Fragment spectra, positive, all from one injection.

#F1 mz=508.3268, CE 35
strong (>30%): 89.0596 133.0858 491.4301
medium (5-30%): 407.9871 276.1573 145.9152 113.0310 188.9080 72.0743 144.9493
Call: Low-mass fragments fit 89.0596 C4H9O2+. Commonly read as 89.0596 (polyethylene glycol unit), though other structures fit. Formula: undetermined. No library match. It comes off at 13.8 min.

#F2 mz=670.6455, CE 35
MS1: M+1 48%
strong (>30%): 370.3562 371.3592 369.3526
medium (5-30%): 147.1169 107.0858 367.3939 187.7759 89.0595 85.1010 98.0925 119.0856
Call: Low-mass fragments fit 147.1169 C11H15+, 119.0856 C9H11+, 107.0858 C8H11+, 89.0595 C4H9O2+, 85.1010 C6H13+. Commonly read as 89.0595 (polyethylene glycol unit), though other structures fit. Formula: undetermined. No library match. It comes off at 13.5 min.

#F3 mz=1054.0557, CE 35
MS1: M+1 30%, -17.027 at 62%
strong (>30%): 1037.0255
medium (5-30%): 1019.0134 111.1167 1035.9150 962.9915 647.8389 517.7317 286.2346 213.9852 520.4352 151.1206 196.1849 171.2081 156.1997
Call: Neutral losses: NH3 to 1037.0255, C3H9NO2 to 962.9915. Low-mass fragments fit 111.1167 C8H15+. Formula: undetermined. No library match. It comes off at 13.5 min.

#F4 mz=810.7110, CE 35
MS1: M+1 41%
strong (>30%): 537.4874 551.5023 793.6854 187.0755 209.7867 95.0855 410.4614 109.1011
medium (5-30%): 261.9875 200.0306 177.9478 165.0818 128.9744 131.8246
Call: Neutral losses: NH3 to 793.6854. Low-mass fragments fit 109.1011 C8H13+, 95.0855 C7H11+. Formula: undetermined. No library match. It comes off at 13.5 min.

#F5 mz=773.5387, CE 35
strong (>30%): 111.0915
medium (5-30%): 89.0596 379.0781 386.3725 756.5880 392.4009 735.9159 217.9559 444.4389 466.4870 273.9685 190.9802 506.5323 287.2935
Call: Low-mass fragments fit 111.0915 C6H11N2+, 89.0596 C4H9O2+. Commonly read as 89.0596 (polyethylene glycol unit), though other structures fit. Formula: undetermined. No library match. It comes off at 13.8 min.

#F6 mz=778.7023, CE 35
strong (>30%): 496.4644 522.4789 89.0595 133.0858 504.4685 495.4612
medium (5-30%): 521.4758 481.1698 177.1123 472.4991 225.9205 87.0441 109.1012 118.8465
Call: Low-mass fragments fit 109.1012 C8H13+, 89.0595 C4H9O2+, 87.0441 C4H7O2+. Commonly read as 89.0595 (polyethylene glycol unit), though other structures fit. Formula: undetermined. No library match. The spectrum may be mixed. It comes off at 13.7 min.

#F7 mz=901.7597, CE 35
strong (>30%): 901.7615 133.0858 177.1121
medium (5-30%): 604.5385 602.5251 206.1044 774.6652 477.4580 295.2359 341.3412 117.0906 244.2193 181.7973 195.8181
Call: Tentative composition C55H106KO6+. This ion alone may not settle the call. The spectrum may be mixed. It comes off at 13.9 min.

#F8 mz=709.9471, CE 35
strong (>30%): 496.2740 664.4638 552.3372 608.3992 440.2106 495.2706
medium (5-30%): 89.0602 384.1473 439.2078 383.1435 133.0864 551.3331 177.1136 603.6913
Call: Low-mass fragments fit 89.0602 C4H9O2+. Commonly read as 89.0602 (polyethylene glycol unit), though other structures fit. Formula: undetermined. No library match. It comes off at 13.9 min.

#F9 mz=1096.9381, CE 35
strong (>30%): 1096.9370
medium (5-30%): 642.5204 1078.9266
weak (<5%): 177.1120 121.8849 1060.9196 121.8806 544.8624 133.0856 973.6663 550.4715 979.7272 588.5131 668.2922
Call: Neutral losses: H2O to 1078.9266. Formula: undetermined. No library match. It comes off at 13.8 min.

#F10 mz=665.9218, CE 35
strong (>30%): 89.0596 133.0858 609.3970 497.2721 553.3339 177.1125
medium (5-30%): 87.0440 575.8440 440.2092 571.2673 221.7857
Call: Low-mass fragments fit 89.0596 C4H9O2+, 87.0440 C4H7O2+. Commonly read as 89.0596 (polyethylene glycol unit), though other structures fit. Formula: undetermined. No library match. The spectrum may be mixed. It comes off at 14.0 min.

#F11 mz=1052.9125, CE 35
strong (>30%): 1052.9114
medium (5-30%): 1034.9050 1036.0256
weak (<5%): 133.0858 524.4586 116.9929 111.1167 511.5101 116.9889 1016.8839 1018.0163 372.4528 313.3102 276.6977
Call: Low-mass fragments fit 111.1167 C8H15+. Formula: undetermined. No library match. The spectrum may be mixed. It comes off at 13.6 min.

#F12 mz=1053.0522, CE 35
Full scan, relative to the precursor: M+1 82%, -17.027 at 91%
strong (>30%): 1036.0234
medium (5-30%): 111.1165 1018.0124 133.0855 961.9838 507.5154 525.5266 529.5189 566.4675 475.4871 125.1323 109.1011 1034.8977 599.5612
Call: Neutral losses: NH3 to 1036.0234, H2O + NH3 to 1018.0124. Low-mass fragments fit 125.1323 C9H17+, 111.1165 C8H15+, 109.1011 C8H13+. Formula: undetermined. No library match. It comes off at 13.5 min.

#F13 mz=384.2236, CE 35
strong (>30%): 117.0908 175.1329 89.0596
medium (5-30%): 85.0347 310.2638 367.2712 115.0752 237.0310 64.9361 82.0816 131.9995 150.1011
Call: Low-mass fragments fit 117.0908 C6H13O2+, 115.0752 C6H11O2+, 89.0596 C4H9O2+. Commonly read as 89.0596 (polyethylene glycol unit), though other structures fit. Candidate ion formulas, none certain: C16H34NO9+, score 0.19. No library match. The spectrum may be mixed. It comes off at 14.1 min.

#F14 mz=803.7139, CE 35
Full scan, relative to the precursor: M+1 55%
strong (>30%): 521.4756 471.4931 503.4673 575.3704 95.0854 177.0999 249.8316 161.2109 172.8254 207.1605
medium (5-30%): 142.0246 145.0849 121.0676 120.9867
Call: Low-mass fragments fit 95.0854 C7H11+. Formula: undetermined. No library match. It comes off at 13.6 min.

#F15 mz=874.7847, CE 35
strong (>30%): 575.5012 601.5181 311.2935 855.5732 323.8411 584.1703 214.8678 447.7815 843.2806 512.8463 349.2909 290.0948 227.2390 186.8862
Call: Tentative composition C55H104NO6+. It comes off at 14.0 min.

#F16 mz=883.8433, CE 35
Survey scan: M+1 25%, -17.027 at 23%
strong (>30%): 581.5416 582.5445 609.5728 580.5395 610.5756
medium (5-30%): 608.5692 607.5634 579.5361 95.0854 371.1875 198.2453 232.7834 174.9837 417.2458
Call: Low-mass fragments fit 95.0854 C7H11+. Formula: undetermined. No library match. It comes off at 13.8 min.

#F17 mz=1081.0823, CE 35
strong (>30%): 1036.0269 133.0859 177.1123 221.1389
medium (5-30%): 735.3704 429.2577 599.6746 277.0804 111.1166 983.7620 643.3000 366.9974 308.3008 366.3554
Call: Low-mass fragments fit 111.1166 C8H15+. Formula: undetermined. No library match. The spectrum may be mixed. It comes off at 13.5 min.

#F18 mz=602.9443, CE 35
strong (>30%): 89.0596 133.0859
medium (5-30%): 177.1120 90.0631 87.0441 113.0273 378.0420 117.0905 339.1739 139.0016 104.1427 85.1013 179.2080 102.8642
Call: Low-mass fragments fit 89.0596 C4H9O2+, 87.0441 C4H7O2+, 85.1013 C6H13+. Commonly read as 89.0596 (polyethylene glycol unit), though other structures fit. Formula: undetermined. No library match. The spectrum may be mixed. It comes off at 13.4 min.

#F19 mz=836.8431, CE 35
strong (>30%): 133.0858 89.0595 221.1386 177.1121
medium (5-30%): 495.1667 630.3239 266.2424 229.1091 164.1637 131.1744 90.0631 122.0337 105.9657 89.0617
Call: Low-mass fragments fit 89.0595 C4H9O2+. Commonly read as 89.0595 (polyethylene glycol unit), though other structures fit. Formula: undetermined. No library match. The spectrum may be mixed. It comes off at 13.9 min.

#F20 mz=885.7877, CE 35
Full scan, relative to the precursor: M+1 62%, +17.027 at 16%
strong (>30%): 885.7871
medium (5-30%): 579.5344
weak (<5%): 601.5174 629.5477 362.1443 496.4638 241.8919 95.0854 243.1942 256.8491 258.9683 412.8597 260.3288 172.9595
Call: Ion formula C55H106NaO6+; adduct and structure open. A better scan would help confirm this. It comes off at 13.9 min.

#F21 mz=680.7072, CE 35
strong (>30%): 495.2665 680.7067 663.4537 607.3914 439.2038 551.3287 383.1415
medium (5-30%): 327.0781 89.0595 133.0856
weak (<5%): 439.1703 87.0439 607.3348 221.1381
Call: Low-mass fragments fit 89.0595 C4H9O2+. Formula: undetermined. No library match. The spectrum may be mixed. It comes off at 14.1 min.

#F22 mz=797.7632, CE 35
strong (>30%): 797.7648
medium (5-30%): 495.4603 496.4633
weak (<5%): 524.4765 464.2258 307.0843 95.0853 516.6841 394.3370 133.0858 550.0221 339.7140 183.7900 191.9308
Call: Low-mass fragments fit 95.0853 C7H11+. Formula: undetermined. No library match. It comes off at 13.7 min.

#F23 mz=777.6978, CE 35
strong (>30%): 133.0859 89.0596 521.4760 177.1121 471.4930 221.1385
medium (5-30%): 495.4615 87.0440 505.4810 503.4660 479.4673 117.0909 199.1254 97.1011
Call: Low-mass fragments fit 117.0909 C6H13O2+, 97.1011 C7H13+, 89.0596 C4H9O2+, 87.0440 C4H7O2+. Commonly read as 89.0596 (polyethylene glycol unit), though other structures fit. Formula: undetermined. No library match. The spectrum may be mixed. It comes off at 13.6 min.

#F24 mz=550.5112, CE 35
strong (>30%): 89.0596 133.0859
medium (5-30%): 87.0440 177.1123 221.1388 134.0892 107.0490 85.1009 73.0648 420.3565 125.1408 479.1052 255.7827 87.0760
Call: Low-mass fragments fit 107.0490 C7H7O+, 89.0596 C4H9O2+, 87.0440 C4H7O2+, 85.1009 C6H13+, 73.0648 C4H9O+. Commonly read as 89.0596 (polyethylene glycol unit), though other structures fit. Formula: undetermined. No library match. The spectrum may be mixed. It comes off at 14.0 min.

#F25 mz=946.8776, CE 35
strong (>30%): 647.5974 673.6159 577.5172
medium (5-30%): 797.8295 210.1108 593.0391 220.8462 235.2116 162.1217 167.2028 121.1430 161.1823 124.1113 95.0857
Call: Ion formula C60H116NO6+; adduct and structure open. It comes off at 14.0 min.

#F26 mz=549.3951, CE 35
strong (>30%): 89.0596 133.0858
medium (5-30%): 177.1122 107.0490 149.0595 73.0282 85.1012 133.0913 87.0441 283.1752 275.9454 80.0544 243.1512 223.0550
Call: Low-mass fragments fit 107.0490 C7H7O+, 89.0596 C4H9O2+, 87.0441 C4H7O2+, 85.1012 C6H13+, 73.0282 C3H5O2+. Commonly read as 89.0596 (polyethylene glycol unit), though other structures fit. Formula: undetermined. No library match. It comes off at 13.9 min.

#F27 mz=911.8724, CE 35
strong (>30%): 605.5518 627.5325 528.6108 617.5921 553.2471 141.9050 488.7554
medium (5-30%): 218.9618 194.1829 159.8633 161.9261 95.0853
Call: Tentative composition C56H115N2O6+. This ion alone may not settle the call. The spectrum may be mixed. It comes off at 13.9 min.

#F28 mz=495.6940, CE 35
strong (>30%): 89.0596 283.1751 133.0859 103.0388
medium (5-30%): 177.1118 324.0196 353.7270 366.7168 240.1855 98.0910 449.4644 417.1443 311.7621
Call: Low-mass fragments fit 103.0388 C4H7O3+, 89.0596 C4H9O2+. Commonly read as 89.0596 (polyethylene glycol unit), though other structures fit. Formula: undetermined. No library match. It comes off at 14.0 min.

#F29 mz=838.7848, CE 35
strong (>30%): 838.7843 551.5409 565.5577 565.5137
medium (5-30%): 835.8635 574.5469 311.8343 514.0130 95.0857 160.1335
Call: Tentative composition C52H104NO6+. It comes off at 13.8 min.

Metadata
Species: Homo sapiens
MS platform: Obitrap ID-X Tribrid
Method: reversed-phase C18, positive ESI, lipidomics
Material: tibial bone
Clinical group: deceased body donor
Time: 834 days post-mortem
Decomposition stage: Skeletonised
Data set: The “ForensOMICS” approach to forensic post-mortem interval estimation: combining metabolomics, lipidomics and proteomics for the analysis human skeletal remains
